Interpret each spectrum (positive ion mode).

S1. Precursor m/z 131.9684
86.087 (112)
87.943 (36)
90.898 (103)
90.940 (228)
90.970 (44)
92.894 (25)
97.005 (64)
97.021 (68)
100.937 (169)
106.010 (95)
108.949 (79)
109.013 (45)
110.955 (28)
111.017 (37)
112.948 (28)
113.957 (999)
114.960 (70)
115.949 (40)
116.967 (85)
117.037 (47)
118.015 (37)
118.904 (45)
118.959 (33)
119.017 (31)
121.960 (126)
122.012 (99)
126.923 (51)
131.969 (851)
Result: Likely inorganic or metal-containing ion. RT = 10.1 min

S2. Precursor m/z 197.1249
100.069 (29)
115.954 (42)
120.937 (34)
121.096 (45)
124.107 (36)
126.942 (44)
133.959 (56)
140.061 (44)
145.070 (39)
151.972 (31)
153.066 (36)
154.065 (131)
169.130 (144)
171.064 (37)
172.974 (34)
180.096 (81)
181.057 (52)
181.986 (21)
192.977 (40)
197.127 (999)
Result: Losses from the precursor: CO to 169.130. Fragments with one fitting formula: 121.096 C4H13N2O2+. No confident formula. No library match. RT = 11.4 min

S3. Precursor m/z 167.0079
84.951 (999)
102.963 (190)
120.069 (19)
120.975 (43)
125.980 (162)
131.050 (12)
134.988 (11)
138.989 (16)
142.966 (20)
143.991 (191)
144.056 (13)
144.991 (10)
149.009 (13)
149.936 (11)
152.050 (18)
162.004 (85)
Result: Likely inorganic or metal-containing ion. RT = 12.4 min

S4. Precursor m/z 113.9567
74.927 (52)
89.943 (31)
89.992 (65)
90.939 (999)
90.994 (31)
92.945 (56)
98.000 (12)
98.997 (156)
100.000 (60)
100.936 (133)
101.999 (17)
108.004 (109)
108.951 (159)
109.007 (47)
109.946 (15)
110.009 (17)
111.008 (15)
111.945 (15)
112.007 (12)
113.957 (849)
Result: Likely inorganic or metal-containing ion. RT = 10.1 min

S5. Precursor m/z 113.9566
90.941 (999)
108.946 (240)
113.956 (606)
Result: Likely inorganic or metal-containing ion. A better scan would help confirm this. RT = 10.6 min

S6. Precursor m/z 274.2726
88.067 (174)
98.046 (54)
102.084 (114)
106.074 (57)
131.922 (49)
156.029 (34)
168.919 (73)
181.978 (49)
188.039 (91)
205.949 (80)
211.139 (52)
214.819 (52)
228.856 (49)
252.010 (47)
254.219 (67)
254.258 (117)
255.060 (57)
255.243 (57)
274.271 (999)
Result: Tentative composition C16H36NO2+. A better scan would help confirm this. RT = 11.5 min

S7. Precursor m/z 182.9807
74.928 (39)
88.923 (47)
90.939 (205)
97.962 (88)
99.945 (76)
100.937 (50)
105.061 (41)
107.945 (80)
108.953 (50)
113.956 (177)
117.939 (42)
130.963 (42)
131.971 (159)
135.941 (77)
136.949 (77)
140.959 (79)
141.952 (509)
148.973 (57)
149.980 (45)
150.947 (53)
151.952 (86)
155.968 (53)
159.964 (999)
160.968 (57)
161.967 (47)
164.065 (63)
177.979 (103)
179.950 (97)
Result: Likely inorganic or metal-containing ion. RT = 10.7 min

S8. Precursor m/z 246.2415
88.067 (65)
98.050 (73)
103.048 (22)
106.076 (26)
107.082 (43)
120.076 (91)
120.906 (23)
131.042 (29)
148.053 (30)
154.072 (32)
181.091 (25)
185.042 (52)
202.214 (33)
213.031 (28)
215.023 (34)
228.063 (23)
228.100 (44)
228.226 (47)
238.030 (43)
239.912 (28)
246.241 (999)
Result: Tentative composition C14H32NO2+. A better scan would help confirm this. RT = 11.4 min

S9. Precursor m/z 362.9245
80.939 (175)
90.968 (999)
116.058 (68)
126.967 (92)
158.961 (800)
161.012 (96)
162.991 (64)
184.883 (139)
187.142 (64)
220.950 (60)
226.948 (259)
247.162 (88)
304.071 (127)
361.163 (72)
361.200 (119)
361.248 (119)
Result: Likely inorganic or metal-containing ion. A better scan would help confirm this. RT = 10.0 min

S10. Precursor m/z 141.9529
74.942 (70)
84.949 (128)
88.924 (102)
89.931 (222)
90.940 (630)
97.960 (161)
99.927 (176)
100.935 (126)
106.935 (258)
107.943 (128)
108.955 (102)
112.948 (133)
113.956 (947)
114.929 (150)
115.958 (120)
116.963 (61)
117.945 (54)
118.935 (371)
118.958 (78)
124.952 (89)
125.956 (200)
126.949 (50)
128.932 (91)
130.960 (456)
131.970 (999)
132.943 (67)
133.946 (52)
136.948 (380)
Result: Likely inorganic or metal-containing ion. RT = 10.1 min

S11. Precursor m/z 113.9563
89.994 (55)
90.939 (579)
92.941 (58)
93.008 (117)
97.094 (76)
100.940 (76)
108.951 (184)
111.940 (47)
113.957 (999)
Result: Likely inorganic or metal-containing ion. RT = 11.1 min

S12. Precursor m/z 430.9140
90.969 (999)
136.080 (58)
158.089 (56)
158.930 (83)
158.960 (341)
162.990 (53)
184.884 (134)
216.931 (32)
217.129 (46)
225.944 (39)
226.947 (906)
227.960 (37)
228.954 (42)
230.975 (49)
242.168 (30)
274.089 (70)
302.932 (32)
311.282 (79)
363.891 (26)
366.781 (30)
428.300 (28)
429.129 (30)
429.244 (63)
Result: Probably not a sample metabolite as such: salt cluster ion, C6H6O12Na7+. A better scan would help confirm this. RT = 10.0 min

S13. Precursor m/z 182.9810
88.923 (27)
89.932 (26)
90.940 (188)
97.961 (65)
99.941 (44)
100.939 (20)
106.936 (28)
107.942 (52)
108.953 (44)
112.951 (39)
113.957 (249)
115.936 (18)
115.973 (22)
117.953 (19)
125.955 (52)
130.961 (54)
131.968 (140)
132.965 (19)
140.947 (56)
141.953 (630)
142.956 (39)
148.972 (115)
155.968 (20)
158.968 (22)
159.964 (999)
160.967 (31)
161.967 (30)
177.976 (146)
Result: Likely inorganic or metal-containing ion. RT = 10.2 min

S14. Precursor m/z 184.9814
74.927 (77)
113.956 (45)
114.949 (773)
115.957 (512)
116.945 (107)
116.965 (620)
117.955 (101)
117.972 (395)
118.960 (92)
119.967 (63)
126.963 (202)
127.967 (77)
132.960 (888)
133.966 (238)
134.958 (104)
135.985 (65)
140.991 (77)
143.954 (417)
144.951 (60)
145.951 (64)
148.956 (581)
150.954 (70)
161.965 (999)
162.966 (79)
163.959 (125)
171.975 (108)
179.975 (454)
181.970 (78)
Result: Likely inorganic or metal-containing ion. RT = 10.0 min

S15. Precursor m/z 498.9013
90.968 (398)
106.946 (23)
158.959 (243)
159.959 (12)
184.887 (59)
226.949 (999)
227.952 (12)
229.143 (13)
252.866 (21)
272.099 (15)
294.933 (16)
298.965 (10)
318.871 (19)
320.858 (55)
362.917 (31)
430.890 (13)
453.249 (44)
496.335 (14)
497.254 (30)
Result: Likely inorganic or metal-containing ion. RT = 10.0 min

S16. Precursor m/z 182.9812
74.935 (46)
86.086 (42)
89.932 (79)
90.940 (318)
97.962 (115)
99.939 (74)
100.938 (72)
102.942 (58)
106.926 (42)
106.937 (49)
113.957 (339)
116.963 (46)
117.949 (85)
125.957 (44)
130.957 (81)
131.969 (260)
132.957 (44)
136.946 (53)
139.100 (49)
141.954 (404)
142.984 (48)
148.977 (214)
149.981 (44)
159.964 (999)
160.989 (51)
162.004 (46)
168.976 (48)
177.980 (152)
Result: Likely inorganic or metal-containing ion. RT = 12.3 min

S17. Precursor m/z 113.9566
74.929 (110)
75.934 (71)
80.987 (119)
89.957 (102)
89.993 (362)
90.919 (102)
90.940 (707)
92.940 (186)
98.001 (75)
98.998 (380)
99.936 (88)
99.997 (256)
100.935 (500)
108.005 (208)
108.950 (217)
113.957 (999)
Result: Likely inorganic or metal-containing ion. RT = 12.2 min

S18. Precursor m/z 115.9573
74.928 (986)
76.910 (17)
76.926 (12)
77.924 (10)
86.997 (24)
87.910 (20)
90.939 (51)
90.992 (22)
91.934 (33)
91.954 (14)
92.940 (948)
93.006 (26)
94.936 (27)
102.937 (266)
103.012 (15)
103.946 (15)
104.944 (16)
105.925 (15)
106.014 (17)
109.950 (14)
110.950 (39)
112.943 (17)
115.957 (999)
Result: Likely inorganic or metal-containing ion. RT = 10.1 min

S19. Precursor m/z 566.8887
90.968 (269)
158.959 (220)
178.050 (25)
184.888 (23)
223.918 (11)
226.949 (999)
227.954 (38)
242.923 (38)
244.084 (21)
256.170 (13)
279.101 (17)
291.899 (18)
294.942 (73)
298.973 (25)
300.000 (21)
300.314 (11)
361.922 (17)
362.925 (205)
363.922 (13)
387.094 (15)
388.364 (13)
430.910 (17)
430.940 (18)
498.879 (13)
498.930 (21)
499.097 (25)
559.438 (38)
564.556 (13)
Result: Probably not a sample metabolite as such: salt cluster ion, C8O8F12Na5+. RT = 10.0 min

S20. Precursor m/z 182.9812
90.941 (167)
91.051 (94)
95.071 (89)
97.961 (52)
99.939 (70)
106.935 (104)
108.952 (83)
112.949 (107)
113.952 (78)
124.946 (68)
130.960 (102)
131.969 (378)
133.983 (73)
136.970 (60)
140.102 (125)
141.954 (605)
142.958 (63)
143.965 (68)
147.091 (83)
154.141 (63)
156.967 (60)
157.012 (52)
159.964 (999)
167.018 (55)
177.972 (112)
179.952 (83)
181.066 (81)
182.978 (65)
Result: Likely inorganic or metal-containing ion. RT = 11.2 min

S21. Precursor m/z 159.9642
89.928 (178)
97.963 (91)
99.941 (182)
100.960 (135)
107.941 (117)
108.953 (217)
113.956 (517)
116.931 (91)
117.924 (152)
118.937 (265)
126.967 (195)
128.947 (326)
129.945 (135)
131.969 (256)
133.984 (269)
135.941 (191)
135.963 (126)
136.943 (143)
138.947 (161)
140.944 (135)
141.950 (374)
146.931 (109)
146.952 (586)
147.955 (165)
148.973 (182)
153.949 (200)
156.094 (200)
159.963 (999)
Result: Likely inorganic or metal-containing ion. A better scan would help confirm this. RT = 10.3 min

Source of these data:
Species named by the depositors: Homo sapiens
Instrument: maXis
Preparation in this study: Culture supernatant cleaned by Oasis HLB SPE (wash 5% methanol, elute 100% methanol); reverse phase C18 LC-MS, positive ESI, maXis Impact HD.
Sample metadata: medium: tryptic soy broth; extract: SPE, 100% methanol elution; strain: Escherichia coli MS 115-1; material: culture supernatant; method: C18 reverse phase, positive ESI, maXis Impact HD; setting: aerobic
Data set: HMP cultures full set
